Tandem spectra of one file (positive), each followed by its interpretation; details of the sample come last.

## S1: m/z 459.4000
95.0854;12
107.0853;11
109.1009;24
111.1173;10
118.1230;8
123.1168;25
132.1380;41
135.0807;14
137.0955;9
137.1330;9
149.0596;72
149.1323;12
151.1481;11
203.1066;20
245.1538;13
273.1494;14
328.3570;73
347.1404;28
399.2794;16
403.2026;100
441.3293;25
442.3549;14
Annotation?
Fragments with one fitting formula: 151.1481 C11H19+, 149.1323 C11H17+, 137.1330 C10H17+, 135.0807 C9H11O+, 132.1380 C7H18NO+, 123.1168 C9H15+, 118.1230 C6H16NO+, 111.1173 C8H15+, 109.1009 C8H13+, 107.0853 C8H11+, 95.0854 C7H11+. RT = 30.4 min

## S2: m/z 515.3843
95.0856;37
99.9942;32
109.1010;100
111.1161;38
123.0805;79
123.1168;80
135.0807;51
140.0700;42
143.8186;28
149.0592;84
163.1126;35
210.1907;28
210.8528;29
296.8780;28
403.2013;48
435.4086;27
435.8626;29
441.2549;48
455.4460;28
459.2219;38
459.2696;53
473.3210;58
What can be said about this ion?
Fragments with one fitting formula: 163.1126 C11H15O+, 135.0807 C9H11O+, 123.1168 C9H15+, 111.1161 C8H15+, 109.1010 C8H13+, 95.0856 C7H11+. RT = 30.5 min

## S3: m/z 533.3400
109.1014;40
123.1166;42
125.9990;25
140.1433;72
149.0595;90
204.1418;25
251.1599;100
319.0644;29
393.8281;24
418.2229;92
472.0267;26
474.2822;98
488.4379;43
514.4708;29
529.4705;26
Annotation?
Fragments with one fitting formula: 140.1433 C9H18N+, 123.1166 C9H15+, 109.1014 C8H13+. RT = 30.5 min

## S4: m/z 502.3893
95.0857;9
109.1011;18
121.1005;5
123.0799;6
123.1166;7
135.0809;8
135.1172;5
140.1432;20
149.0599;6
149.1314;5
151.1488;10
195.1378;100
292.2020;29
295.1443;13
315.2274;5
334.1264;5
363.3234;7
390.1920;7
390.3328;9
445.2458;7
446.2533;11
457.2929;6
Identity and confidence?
Ranked ion formulas (unconfirmed): C31H52NO4+ 0.62. Under C31H52NO4+: main product ions: 363.3234 C24H43O2+, 195.1378 C12H19O2+, 151.1488 C11H19+, 149.0599 C9H9O2+, 140.1432 C9H18N+, 135.1172 C10H15+, 135.0809 C9H11O+, 123.1166 C9H15+, 123.0799 C8H11O+, 121.1005 C9H13+, 109.1011 C8H13+, 95.0857 C7H11+. RT = 30.6 min

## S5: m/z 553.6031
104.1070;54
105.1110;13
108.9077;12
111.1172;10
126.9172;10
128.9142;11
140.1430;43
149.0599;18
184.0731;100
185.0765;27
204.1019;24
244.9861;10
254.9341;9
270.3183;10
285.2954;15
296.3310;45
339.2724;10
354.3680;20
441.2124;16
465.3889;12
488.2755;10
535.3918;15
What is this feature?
Fragments with one fitting formula: 140.1430 C9H18N+, 111.1172 C8H15+, 104.1070 C5H14NO+. RT = 30.7 min

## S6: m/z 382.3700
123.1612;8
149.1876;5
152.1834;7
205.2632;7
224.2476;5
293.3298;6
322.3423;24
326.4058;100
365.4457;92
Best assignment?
The ion is C24H48NO2+. A better scan would help confirm this. Some main peaks are unassigned, so the spectrum may be mixed. RT = 30.7 min

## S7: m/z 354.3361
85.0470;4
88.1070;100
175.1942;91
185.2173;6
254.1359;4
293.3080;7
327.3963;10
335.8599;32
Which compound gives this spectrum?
Ion formula probably C22H44NO2+. Some main peaks are unassigned, so the spectrum may be mixed. RT = 30.7 min

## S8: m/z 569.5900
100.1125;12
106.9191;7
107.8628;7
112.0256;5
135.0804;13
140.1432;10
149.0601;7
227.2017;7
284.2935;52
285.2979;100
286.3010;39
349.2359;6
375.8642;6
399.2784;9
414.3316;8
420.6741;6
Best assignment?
The ion at 285.2979 would be the monomer if this is a proton-bound dimer. Fragments with one fitting formula: 140.1432 C9H18N+, 100.1125 C6H14N+. RT = 30.8 min

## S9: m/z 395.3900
95.0855;44 [C7H11+]
97.1011;61 [C7H13+]
109.1011;100 [C8H13+]
111.1168;63 [C8H15+]
121.1009;6 [C9H13+]
123.1167;69 [C9H15+]
125.1323;26 [C9H17+]
127.1116;15 [C8H15O+]
135.1166;6 [C10H15+]
137.1323;45 [C10H17+]
139.1481;5 [C10H19+]
149.1323;19 [C11H17+]
151.1480;52 [C11H19+]
163.1479;5 [C12H19+]
165.1635;21 [C12H21+]
177.1633;8 [C13H21+]
179.1794;8 [C13H23+]
191.1792;21 [C14H23+]
193.1946;11 [C14H25+]
233.2259;9
235.2417;4 [C17H31+ loss of C9H20O2]
395.3879;8 [precursor]
Annotation?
C26H51O2+; most likely C26H50O2 as [M+H]+. No structure assigned. Confidence 0.80. RT = 30.8 min

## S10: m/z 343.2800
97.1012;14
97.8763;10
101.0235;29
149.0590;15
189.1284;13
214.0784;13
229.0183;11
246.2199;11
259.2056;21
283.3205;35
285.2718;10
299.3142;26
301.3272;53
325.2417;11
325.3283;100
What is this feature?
Fragments with one fitting formula: 101.0235 C4H5O3+, 97.1012 C7H13+. RT = 30.8 min

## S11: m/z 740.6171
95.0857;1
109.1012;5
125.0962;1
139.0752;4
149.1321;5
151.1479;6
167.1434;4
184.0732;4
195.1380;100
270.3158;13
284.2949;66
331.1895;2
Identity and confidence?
Ranked ion formulas (unconfirmed): C47H82NO5+ 0.59. The first would be C47H78O5 as [M+NH4]+. Under C47H82NO5+: fragments: 284.2949 C18H38NO+, 270.3158 C18H40N+, 195.1380 C12H19O2+, 151.1479 C11H19+, 149.1321 C11H17+, 139.0752 C8H11O2+, 109.1012 C8H13+. RT = 30.9 min

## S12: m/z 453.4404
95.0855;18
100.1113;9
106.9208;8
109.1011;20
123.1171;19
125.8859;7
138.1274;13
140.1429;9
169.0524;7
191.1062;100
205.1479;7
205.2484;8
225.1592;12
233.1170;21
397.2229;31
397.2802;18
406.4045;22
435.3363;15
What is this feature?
Ion formula probably C28H57N2O2+. This ion alone may not settle the call. RT = 30.9 min

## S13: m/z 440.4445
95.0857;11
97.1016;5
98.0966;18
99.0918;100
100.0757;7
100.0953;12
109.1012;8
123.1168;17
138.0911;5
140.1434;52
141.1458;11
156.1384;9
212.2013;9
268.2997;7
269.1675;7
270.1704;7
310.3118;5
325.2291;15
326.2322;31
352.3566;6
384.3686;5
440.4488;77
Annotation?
Ion formula probably C28H58NO2+. A better scan would help confirm this. RT = 30.9 min

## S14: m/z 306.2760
95.0857;8 [C7H11+]
97.1015;6 [C7H13+]
106.9126;2
109.1013;7 [C8H13+ loss of C12H23NO]
111.0805;6 [C7H11O+ loss of C13H25N]
111.1167;4 [C8H15+ loss of C12H21NO]
123.1166;5 [C9H15+ loss of C11H21NO]
125.0957;4 [C8H13O+ loss of C12H23N]
131.1698;2
135.1174;3 [C10H15+ loss of C10H21NO]
139.1118;4 [C9H15O+ loss of C11H21N]
149.1327;4 [C11H17+ loss of C9H19NO]
153.1276;5 [C10H17O+ loss of C10H19N]
177.1643;3 [C13H21+ loss of C7H15NO]
188.2139;3
195.1761;3
198.9533;3
208.0651;3
251.0461;11
281.9165;3
289.2903;5
306.2789;100 [precursor]
What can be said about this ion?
Ion formula probably C20H36NO+. Confidence 0.69. RT = 30.9 min

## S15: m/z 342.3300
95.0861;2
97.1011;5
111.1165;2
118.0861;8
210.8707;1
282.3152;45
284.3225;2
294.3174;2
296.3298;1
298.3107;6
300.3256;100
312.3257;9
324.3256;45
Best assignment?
Fragments with one fitting formula: 118.0861 C5H12NO2+, 97.1011 C7H13+. RT = 31.0 min

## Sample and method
Sample origin: Homo sapiens
Mass spectrometer: LTQ Orbitrap Velos
Study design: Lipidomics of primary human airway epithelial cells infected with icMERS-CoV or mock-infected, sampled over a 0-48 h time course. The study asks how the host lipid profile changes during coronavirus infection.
Time: 24 h
Material: primary human airway epithelial cells
Method: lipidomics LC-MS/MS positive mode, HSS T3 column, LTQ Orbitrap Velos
Treatment: mock infection
Project: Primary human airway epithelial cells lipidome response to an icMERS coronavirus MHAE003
